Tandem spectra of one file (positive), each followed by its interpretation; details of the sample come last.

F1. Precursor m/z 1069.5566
Peak: 423.3622, Intensity: 100 (C30H47O+)
Peak: 405.3516, Intensity: 24 (C30H45+)
Peak: 217.1948, Intensity: 23 (C16H25+)
Peak: 203.1794, Intensity: 38 (C15H23+)
Peak: 201.1640, Intensity: 33 (C15H21+)
Peak: 189.1636, Intensity: 22 (C14H21+)
Peak: 177.1637, Intensity: 21 (C13H21+)
Peak: 161.1324, Intensity: 19 (C12H17+)
Peak: 145.0496, Intensity: 89 (C6H9O4+)
Peak: 141.0185, Intensity: 35 (C6H5O4+)
Peak: 127.0390, Intensity: 40 (C6H7O3+)
Peak: 109.1009, Intensity: 23 (C8H13+)
Peak: 95.0856, Intensity: 35 (C7H11+)
Peak: 85.0285, Intensity: 83 (C4H5O2+)
-> [M+H]+ of C54H84O21; probably Soyasaponin bg, CC1=C(O)C(=O)CC(OC2CC(C)(C)CC3C4=CCC5C6(C)CCC(OC7OC(C(=O)O)C(O)C(O)C7OC7OC(CO)C(O)C(O)C7OC7OC(C)C(O)C(O)C7O)C(C)(CO)C6CCC5(C)C4(C)CCC23C)O1 or a near isomer. Eluted at 5.3 min.
Ranked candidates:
- Soyasaponin bg, CC1=C(O)C(=O)CC(OC2CC(C)(C)CC3C4=CCC5C6(C)CCC(OC7OC(C(=O)O)C(O)C(O)C7OC7OC(CO)C(O)C(O)C7OC7OC(C)C(O)C(O)C7O)C(C)(CO)C6CCC5(C)C4(C)CCC23C)O1 as [M+H]+: 0.21
- Primulic acid, CC1OC(OC2C(OC3CCC4(C)C(CCC5(C)C4CC=C4C6CC(C)(C)CCC6(CO)C(O)CC45C)C3(C)C)OC(C(=O)O)C(OC3OC(COC4OC(CO)C(O)C(O)C4O)C(O)C(O)C3O)C2O)C(O)C(O)C1O as [M+H-2H2O]+: 0.03
- not listed: 0.76

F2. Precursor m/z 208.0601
Peak: 189.1637, Intensity: 8
Peak: 162.0549, Intensity: 100 (C9H8NO2+ (CH2O2 lost))
Peak: 161.1328, Intensity: 13
Peak: 149.0600, Intensity: 8 (C9H9O2+ (CHNO2 lost))
Peak: 147.1171, Intensity: 9
Peak: 143.9966, Intensity: 6
Peak: 133.1008, Intensity: 9
Peak: 125.9861, Intensity: 7
Peak: 119.0855, Intensity: 8
Peak: 107.0856, Intensity: 6
Peak: 95.0854, Intensity: 11
Peak: 93.0697, Intensity: 6 (C7H9+ (C3HNO4 lost))
Peak: 84.9598, Intensity: 27
Peak: 81.0699, Intensity: 10
-> Ion C10H10NO4+, likely [M+H]+ of C10H9NO4; structure open. Eluted at 5.3 min.

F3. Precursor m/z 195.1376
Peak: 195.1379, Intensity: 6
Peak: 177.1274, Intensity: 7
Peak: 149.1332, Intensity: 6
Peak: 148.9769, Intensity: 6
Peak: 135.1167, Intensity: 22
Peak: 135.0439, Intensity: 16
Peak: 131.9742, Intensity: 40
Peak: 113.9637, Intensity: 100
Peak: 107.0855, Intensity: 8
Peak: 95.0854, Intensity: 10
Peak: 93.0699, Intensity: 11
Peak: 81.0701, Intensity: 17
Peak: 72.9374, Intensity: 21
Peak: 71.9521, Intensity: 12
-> Ion C12H19O2+, likely [M+H]+ of C12H18O2; structure open. Much of the strong signal is not assigned to this ion. Eluted at 5.4 min.

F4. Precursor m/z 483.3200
Peak: 233.1536, Intensity: 32 (C15H21O2+)
Peak: 203.1430, Intensity: 37 (C14H19O+)
Peak: 187.1482, Intensity: 36 (C14H19+)
Peak: 185.1327, Intensity: 48 (C14H17+)
Peak: 175.1481, Intensity: 32 (C13H19+)
Peak: 161.1322, Intensity: 46 (C12H17+)
Peak: 159.1169, Intensity: 100 (C12H15+)
Peak: 157.1008, Intensity: 28 (C12H13+)
Peak: 147.1168, Intensity: 29 (C11H15+)
Peak: 145.1014, Intensity: 35 (C11H13+)
Peak: 119.0855, Intensity: 41 (C9H11+)
Peak: 107.0857, Intensity: 30 (C8H11+)
Peak: 95.0855, Intensity: 51 (C7H11+)
Peak: 81.0700, Intensity: 30 (C6H9+)
-> Tentative composition C29H43N2O4+. This scan alone may not settle the call. Eluted at 5.4 min.

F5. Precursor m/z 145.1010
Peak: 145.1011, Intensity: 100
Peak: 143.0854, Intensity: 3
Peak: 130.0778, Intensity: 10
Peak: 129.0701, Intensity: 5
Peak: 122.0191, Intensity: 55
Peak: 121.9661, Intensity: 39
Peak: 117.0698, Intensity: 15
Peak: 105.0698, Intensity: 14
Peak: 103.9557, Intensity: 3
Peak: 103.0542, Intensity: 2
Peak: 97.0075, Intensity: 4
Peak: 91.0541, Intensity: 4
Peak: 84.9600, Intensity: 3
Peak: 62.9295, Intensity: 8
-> Tentative composition C11H13+. May be an in-source fragment. Eluted at 5.4 min.

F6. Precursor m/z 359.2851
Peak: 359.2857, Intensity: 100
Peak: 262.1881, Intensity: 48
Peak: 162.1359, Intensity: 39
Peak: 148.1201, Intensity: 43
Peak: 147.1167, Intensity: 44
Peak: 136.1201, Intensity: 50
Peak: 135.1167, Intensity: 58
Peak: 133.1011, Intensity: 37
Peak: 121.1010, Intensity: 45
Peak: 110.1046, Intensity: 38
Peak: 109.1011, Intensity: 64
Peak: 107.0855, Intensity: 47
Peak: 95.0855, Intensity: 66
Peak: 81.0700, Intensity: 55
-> Fragments with one fitting formula: 147.1167 C11H15+, 135.1167 C10H15+, 133.1011 C10H13+, 121.1010 C9H13+, 109.1011 C8H13+, 107.0855 C8H11+, 95.0855 C7H11+, 81.0700 C6H9+. Eluted at 5.4 min.

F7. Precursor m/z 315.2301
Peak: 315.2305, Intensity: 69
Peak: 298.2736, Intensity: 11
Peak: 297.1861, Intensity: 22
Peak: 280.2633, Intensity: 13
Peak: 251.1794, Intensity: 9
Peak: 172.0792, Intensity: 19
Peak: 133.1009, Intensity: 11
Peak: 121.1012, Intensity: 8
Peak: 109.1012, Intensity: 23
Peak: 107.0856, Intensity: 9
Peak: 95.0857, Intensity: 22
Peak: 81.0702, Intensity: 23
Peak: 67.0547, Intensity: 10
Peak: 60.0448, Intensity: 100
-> Tentative composition C19H32NaO2+. This scan alone may not settle the call. Eluted at 5.4 min.

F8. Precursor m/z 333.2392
Peak: 333.2403, Intensity: 100 (C19H34NaO3+ (precursor))
Peak: 315.1970, Intensity: 2
Peak: 133.1010, Intensity: 2 (C10H13+)
Peak: 126.0229, Intensity: 2
Peak: 125.8563, Intensity: 2
Peak: 121.1021, Intensity: 2 (C9H13+)
Peak: 109.1009, Intensity: 2 (C8H13+)
Peak: 107.0858, Intensity: 2 (C8H11+)
Peak: 105.0702, Intensity: 3 (C8H9+)
Peak: 95.0859, Intensity: 2 (C7H11+)
Peak: 93.0695, Intensity: 2 (C7H9+)
Peak: 83.0855, Intensity: 2 (C6H11+)
Peak: 81.0702, Intensity: 2 (C6H9+)
Peak: 79.0546, Intensity: 2 (C6H7+)
-> [M+Na]+ of C19H34O3; probably S-Methoprene, COC(C)(C)CCCC(C)CC=CC(C)=CC(=O)OC(C)C or a near isomer. This scan alone may not settle the call. Eluted at 5.4 min.
Ranked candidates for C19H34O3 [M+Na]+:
- S-Methoprene, COC(C)(C)CCCC(C)CC=CC(C)=CC(=O)OC(C)C: 0.39
- not listed: 0.61

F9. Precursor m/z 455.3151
Peak: 455.3146, Intensity: 30 (C29H43O4+ (precursor))
Peak: 437.3041, Intensity: 22 (C29H41O3+ (H2O lost))
Peak: 414.2695, Intensity: 67
Peak: 413.2660, Intensity: 100
Peak: 187.1481, Intensity: 23 (C14H19+)
Peak: 175.1481, Intensity: 19 (C13H19+)
Peak: 173.1324, Intensity: 20 (C13H17+)
Peak: 161.1325, Intensity: 19 (C12H17+)
Peak: 159.1167, Intensity: 28 (C12H15+)
Peak: 147.1167, Intensity: 20 (C11H15+)
Peak: 145.1011, Intensity: 21 (C11H13+)
Peak: 121.1012, Intensity: 22 (C9H13+)
Peak: 107.0855, Intensity: 21 (C8H11+)
Peak: 95.0856, Intensity: 30 (C7H11+)
-> Ion formula C29H43O4+; adduct and structure open. This scan alone may not settle the call. Eluted at 5.4 min.

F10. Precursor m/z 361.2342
Peak: 361.2353, Intensity: 100 (C20H34NaO4+ (precursor))
Peak: 343.2273, Intensity: 3
Peak: 333.2440, Intensity: 4
Peak: 263.9303, Intensity: 3
Peak: 153.0546, Intensity: 3 (C8H9O3+)
Peak: 123.1172, Intensity: 3 (C9H15+)
Peak: 117.0692, Intensity: 3 (C9H9+)
Peak: 109.1007, Intensity: 4 (C8H13+)
Peak: 95.0856, Intensity: 14 (C7H11+)
Peak: 93.0699, Intensity: 4 (C7H9+)
Peak: 91.0545, Intensity: 3 (C7H7+)
Peak: 81.0700, Intensity: 13 (C6H9+)
Peak: 69.0702, Intensity: 3 (C5H9+)
Peak: 67.0546, Intensity: 4 (C5H7+)
-> Ion C20H34NaO4+, likely [M+Na]+ of C20H34O4; structure open. Eluted at 5.4 min.

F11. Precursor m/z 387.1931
Peak: 387.1928, Intensity: 11 (C21H27N2O5+ (precursor))
Peak: 332.1339, Intensity: 7
Peak: 331.1301, Intensity: 100 (C17H19N2O5+ (C4H8 lost))
Peak: 275.0675, Intensity: 15 (C13H11N2O5+ (C8H16 lost))
Peak: 231.0779, Intensity: 10
Peak: 227.0469, Intensity: 4
Peak: 175.0155, Intensity: 71
Peak: 115.0866, Intensity: 5 (C5H11N2O+)
Peak: 101.0596, Intensity: 8 (C5H9O2+)
Peak: 83.0493, Intensity: 19 (C5H7O+)
Peak: 71.0494, Intensity: 11 (C4H7O+)
Peak: 57.0704, Intensity: 9 (C4H9+)
-> Tentative composition C21H27N2O5+. Eluted at 5.5 min.

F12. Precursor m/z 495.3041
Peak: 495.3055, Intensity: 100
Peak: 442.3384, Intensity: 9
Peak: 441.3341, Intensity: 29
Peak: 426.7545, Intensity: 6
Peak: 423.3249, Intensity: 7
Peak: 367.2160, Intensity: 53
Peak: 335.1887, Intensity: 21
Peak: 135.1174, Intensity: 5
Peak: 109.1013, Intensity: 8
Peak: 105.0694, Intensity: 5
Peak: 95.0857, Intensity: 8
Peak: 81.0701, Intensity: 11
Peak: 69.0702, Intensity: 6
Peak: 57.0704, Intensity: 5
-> Fragments with one fitting formula: 135.1174 C10H15+, 109.1013 C8H13+, 105.0694 C8H9+, 95.0857 C7H11+, 81.0701 C6H9+, 69.0702 C5H9+, 57.0704 C4H9+. Eluted at 5.5 min.

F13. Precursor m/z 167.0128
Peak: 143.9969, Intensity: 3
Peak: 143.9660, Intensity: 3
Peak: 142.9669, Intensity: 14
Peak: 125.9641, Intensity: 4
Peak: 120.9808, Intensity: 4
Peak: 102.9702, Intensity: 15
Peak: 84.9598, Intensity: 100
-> Likely inorganic or metal-containing ion. Eluted at 5.5 min.

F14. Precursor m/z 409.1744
Peak: 409.1751, Intensity: 100 (C21H26N2NaO5+ (precursor))
Peak: 362.3055, Intensity: 17
Peak: 173.1325, Intensity: 22 (C13H17+)
Peak: 161.1328, Intensity: 22 (C12H17+)
Peak: 149.0964, Intensity: 10 (C10H13O+)
Peak: 135.1165, Intensity: 9 (C10H15+)
Peak: 133.1010, Intensity: 10 (C10H13+)
Peak: 121.1012, Intensity: 21 (C9H13+)
Peak: 119.0859, Intensity: 16 (C9H11+)
Peak: 109.1012, Intensity: 21 (C8H13+)
Peak: 107.0857, Intensity: 29 (C8H11+)
Peak: 95.0855, Intensity: 23 (C7H11+)
Peak: 81.0701, Intensity: 28 (C6H9+)
Peak: 69.0702, Intensity: 10 (C5H9+)
-> Tentative composition C21H26N2NaO5+. Another ion of the same compound would help confirm this. Eluted at 5.5 min.

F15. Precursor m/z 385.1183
Peak: 385.1183, Intensity: 38 (C23H17N2O4+ (precursor))
Peak: 367.3029, Intensity: 5
Peak: 277.0699, Intensity: 6
Peak: 276.0654, Intensity: 100 (C17H10NO3+ (C6H7NO lost))
Peak: 266.0797, Intensity: 4
Peak: 250.0496, Intensity: 24 (C15H8NO3+ (C8H9NO lost))
Peak: 248.0697, Intensity: 6 (C16H10NO2+ (C7H7NO2 lost))
Peak: 201.1632, Intensity: 5
Peak: 147.1171, Intensity: 10
Peak: 120.0441, Intensity: 6 (C7H6NO+)
Peak: 109.1010, Intensity: 4
Peak: 105.0700, Intensity: 5 (C8H9+)
Peak: 95.0856, Intensity: 6
Peak: 81.0701, Intensity: 3
-> Ion C23H17N2O4+, likely [M+H]+ of C23H16N2O4; structure open. Eluted at 5.5 min.
Ranked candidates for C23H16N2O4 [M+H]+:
- O=C1C2=CN(c3ccc(O)cc3)C(=O)c3ccccc3NC2Oc2ccccc21: 0.11
- O=C1c2ccccc2NC(c2coc3ccccc3c2=O)N1c1ccccc1O (in silico): 0.04
- not listed: 0.85

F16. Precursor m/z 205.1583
Peak: 205.1586, Intensity: 66 (C14H21O+ (precursor))
Peak: 187.1481, Intensity: 26 (C14H19+ (H2O lost))
Peak: 159.1165, Intensity: 14 (C12H15+ (C2H6O lost))
Peak: 149.1326, Intensity: 13 (C11H17+ (C3H4O lost))
Peak: 145.1013, Intensity: 23 (C11H13+ (C3H8O lost))
Peak: 133.1009, Intensity: 14 (C10H13+ (C4H8O lost))
Peak: 131.9746, Intensity: 32
Peak: 131.0854, Intensity: 17 (C10H11+ (C4H10O lost))
Peak: 121.1011, Intensity: 16 (C9H13+ (C5H8O lost))
Peak: 119.0857, Intensity: 13 (C9H11+ (C5H10O lost))
Peak: 113.9636, Intensity: 100
Peak: 107.0857, Intensity: 17 (C8H11+ (C6H10O lost))
Peak: 105.0699, Intensity: 15 (C8H9+ (C6H12O lost))
Peak: 95.0857, Intensity: 14 (C7H11+ (C7H10O lost))
-> Ion formula C14H21O+; adduct and structure open. Eluted at 5.5 min.

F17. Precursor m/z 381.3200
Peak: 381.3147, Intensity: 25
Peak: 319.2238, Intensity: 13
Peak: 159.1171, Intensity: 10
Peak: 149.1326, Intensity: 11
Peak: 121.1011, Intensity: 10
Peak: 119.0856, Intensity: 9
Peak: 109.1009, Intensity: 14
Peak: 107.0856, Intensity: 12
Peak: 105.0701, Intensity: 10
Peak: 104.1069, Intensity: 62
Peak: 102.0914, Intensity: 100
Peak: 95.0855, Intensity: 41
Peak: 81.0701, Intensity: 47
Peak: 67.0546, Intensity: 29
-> Fragments with one fitting formula: 159.1171 C12H15+, 149.1326 C11H17+, 121.1011 C9H13+, 119.0856 C9H11+, 109.1009 C8H13+, 107.0856 C8H11+, 105.0701 C8H9+, 104.1069 C5H14NO+, 102.0914 C5H12NO+, 95.0855 C7H11+, 81.0701 C6H9+, 67.0546 C5H7+. Possible markers: 104.1069 (choline). Eluted at 5.5 min.

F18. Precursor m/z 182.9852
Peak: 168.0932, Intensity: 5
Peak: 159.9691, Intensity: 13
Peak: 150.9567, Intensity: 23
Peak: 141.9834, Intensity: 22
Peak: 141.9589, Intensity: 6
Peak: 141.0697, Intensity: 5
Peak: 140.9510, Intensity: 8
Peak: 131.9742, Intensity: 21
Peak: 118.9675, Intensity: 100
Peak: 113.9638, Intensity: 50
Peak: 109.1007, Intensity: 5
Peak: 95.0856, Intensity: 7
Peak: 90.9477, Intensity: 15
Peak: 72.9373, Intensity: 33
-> Likely inorganic or metal-containing ion. Eluted at 5.5 min.

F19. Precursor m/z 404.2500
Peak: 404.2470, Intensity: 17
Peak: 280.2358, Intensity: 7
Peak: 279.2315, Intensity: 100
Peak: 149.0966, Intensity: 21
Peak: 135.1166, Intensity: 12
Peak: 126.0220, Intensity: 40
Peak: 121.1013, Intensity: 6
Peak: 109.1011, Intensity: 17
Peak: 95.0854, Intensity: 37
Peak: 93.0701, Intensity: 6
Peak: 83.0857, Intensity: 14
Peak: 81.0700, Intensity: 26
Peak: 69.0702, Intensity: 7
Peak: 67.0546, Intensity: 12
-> Fragments with one fitting formula: 149.0966 C10H13O+, 135.1166 C10H15+, 121.1013 C9H13+, 109.1011 C8H13+, 95.0854 C7H11+, 93.0701 C7H9+, 83.0857 C6H11+, 81.0700 C6H9+, 69.0702 C5H9+, 67.0546 C5H7+. Eluted at 5.6 min.

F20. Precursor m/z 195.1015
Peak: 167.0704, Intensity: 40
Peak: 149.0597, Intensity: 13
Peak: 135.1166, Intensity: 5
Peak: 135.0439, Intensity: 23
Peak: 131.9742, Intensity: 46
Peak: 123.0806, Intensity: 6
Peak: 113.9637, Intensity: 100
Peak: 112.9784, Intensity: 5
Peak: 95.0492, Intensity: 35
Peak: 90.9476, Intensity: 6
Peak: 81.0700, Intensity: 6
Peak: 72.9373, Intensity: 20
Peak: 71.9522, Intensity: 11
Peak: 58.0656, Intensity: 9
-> Ion C11H15O3+, likely [M+H]+ of C11H14O3; structure open. Much of the strong signal is not assigned to this ion. Eluted at 5.6 min.

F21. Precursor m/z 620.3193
Peak: 620.3162, Intensity: 17 (C29H51NO11P+ (precursor))
Peak: 413.2666, Intensity: 14
Peak: 231.0458, Intensity: 3
Peak: 230.0424, Intensity: 100 (C5H13NO7P+)
-> Tentative composition C29H51NO11P+. Another ion of the same compound would help confirm this. Eluted at 5.6 min.

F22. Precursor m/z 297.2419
Peak: 279.2311, Intensity: 85 (C18H31O2+ (H2O lost))
Peak: 261.2206, Intensity: 34 (C18H29O+ (2 H2O lost))
Peak: 147.1167, Intensity: 31 (C11H15+ (C7H18O3 lost))
Peak: 131.0493, Intensity: 29
Peak: 109.1012, Intensity: 35 (C8H13+ (C10H20O3 lost))
Peak: 107.0854, Intensity: 43 (C8H11+ (C10H22O3 lost))
Peak: 99.0804, Intensity: 47 (C6H11O+ (C12H22O2 lost))
Peak: 97.1012, Intensity: 31 (C7H13+)
Peak: 95.0855, Intensity: 86 (C7H11+)
Peak: 83.0856, Intensity: 32 (C6H11+)
Peak: 81.0700, Intensity: 100 (C6H9+)
Peak: 71.0858, Intensity: 44 (C5H11+)
Peak: 69.0702, Intensity: 38 (C5H9+)
Peak: 67.0546, Intensity: 66 (C5H7+)
-> Tentatively the lipid FA 18:1;O2 (C18H34O4, [M+H-H2O]+). Eluted at 5.6 min.

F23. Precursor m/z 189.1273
Peak: 189.1274, Intensity: 100 (C13H17O+ (precursor))
Peak: 174.1040, Intensity: 12 (C12H14O+•)
Peak: 171.1165, Intensity: 13 (C13H15+ (H2O lost))
Peak: 162.0549, Intensity: 87
Peak: 161.1323, Intensity: 12 (C12H17+ (CO lost))
Peak: 147.1169, Intensity: 15 (C11H15+ (C2H2O lost))
Peak: 147.0803, Intensity: 11 (C10H11O+ (C3H6 lost))
Peak: 146.0598, Intensity: 5
Peak: 133.1010, Intensity: 29 (C10H13+ (C3H4O lost))
Peak: 119.0857, Intensity: 18 (C9H11+ (C4H6O lost))
Peak: 105.0700, Intensity: 10 (C8H9+ (C5H8O lost))
Peak: 95.0856, Intensity: 7 (C7H11+ (C6H6O lost))
Peak: 91.0544, Intensity: 5 (C7H7+ (C6H10O lost))
Peak: 81.0700, Intensity: 5 (C6H9+ (C7H8O lost))
-> Ion formula C13H17O+; adduct and structure open. Eluted at 5.6 min.

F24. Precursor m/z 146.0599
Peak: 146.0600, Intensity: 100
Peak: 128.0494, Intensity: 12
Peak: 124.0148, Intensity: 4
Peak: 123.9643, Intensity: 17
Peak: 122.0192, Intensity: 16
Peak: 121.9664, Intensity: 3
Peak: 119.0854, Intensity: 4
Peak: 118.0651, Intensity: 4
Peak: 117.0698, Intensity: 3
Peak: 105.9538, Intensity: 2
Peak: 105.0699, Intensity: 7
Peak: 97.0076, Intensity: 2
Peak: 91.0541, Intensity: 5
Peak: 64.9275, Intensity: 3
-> Ion formula C9H8NO+; adduct and structure open. Eluted at 5.6 min.

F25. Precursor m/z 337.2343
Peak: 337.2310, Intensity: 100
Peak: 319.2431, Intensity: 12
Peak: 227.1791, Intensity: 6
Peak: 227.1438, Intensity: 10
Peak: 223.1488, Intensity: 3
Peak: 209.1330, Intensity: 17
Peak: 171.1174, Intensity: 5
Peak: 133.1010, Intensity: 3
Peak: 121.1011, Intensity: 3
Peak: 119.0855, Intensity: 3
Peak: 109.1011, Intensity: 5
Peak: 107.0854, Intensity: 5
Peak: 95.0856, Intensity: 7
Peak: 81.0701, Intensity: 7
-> Fragments with one fitting formula: 133.1010 C10H13+, 121.1011 C9H13+, 119.0855 C9H11+, 109.1011 C8H13+, 107.0854 C8H11+, 95.0856 C7H11+, 81.0701 C6H9+. Eluted at 5.6 min.

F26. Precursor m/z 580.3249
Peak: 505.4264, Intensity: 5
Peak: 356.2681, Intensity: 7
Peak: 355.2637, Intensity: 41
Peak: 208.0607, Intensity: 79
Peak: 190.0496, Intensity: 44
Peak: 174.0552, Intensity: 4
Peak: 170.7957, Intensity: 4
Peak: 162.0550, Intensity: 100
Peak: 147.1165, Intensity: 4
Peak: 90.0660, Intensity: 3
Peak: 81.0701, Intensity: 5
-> Fragments with one fitting formula: 81.0701 C6H9+. Candidate ion formulas, none certain: C32H47NNaO7+ (score 0.08, explains 87%). Eluted at 5.6 min.

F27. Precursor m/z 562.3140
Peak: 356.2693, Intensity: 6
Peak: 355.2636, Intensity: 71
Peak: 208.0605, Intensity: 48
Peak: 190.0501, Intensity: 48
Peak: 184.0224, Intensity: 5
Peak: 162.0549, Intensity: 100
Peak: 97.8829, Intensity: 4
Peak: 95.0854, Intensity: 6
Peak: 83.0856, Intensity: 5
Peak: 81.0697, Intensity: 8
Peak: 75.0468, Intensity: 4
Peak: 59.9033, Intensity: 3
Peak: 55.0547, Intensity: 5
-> Candidate ion formulas, none certain: C27H49NO9P+ (score 0.58, explains 85%); C32H45NNaO6+ (score 0.08, explains 89%). Top candidate: [M+H]+ of C27H48NO9P. Under C27H49NO9P+: main product ions: 355.2636 C24H35O2+, 208.0605 C10H10NO4+, 190.0501 C10H8NO3+, 162.0549 C9H8NO2+, 95.0854 C7H11+, 83.0856 C6H11+, 81.0697 C6H9+, 55.0547 C4H7+. Eluted at 5.6 min.

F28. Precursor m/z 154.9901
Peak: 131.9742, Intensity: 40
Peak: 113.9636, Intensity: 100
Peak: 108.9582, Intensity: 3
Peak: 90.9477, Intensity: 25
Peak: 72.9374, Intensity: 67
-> Likely inorganic or metal-containing ion. Eluted at 5.6 min.

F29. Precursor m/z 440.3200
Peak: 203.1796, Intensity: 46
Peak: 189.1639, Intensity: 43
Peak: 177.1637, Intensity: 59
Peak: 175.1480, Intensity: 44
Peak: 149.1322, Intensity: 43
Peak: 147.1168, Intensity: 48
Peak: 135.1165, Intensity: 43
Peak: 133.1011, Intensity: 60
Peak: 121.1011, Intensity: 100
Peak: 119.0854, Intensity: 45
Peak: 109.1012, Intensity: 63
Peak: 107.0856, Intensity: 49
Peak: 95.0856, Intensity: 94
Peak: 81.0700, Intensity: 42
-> Fragments with one fitting formula: 149.1322 C11H17+, 147.1168 C11H15+, 135.1165 C10H15+, 133.1011 C10H13+, 121.1011 C9H13+, 119.0854 C9H11+, 109.1012 C8H13+, 107.0856 C8H11+, 95.0856 C7H11+, 81.0700 C6H9+. Candidate ion formulas, none certain: C25H46NO3S+ (score 0.37, explains 100%); C21H46NO8+ (score 0.21, explains 100%). Eluted at 5.6 min.

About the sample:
Organism: Mus musculus
Mass spectrometer: Q Exactive
Preparation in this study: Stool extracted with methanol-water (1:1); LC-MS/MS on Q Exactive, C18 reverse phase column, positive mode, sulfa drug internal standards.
Run details: strain: C57BL/6N; sleep: sleep deprivation; material: stool; treatment: MV; time: post stress; extract: methanol-water (1:1); method: C18 reverse phase, positive mode, Q Exactive; latitude and longitude as deposited: 42.06 N, 87.67 W
Title: ONR Primary - Stool
Tags: sleep, GNPS, ONR, Stool, Metabolomics
Repository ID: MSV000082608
